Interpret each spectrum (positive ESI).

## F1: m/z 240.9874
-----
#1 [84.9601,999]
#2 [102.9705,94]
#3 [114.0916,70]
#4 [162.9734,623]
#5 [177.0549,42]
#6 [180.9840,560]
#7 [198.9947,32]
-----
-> Likely inorganic or metal-containing ion. Retention time: 1.8 min.

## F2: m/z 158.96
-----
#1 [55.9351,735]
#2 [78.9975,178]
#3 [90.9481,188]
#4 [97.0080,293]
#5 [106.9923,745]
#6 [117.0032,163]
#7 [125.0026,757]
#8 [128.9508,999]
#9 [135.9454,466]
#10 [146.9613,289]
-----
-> Likely inorganic or metal-containing ion. Retention time: 1.8 min.

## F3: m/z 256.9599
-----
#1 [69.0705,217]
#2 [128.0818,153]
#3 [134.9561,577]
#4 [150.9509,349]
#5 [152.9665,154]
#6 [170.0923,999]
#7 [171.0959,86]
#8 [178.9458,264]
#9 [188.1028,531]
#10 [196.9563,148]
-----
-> Likely inorganic or metal-containing ion. This scan alone may not settle the call. Retention time: 1.8 min.

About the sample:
Organism or sample type: Euphorbiaceae
Instrument: Q-Exactive Plus
Preparation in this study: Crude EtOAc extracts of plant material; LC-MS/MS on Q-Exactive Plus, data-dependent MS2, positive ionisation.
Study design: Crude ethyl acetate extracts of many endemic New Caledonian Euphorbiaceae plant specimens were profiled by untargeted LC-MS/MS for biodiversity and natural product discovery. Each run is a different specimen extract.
Sample metadata: material: plant crude extract; setting: New Caledonia; extract: ethyl acetate; method: Q-Exactive Plus, ddMS2, positive mode
Study: New Caledonian Euphorbiaceae part2
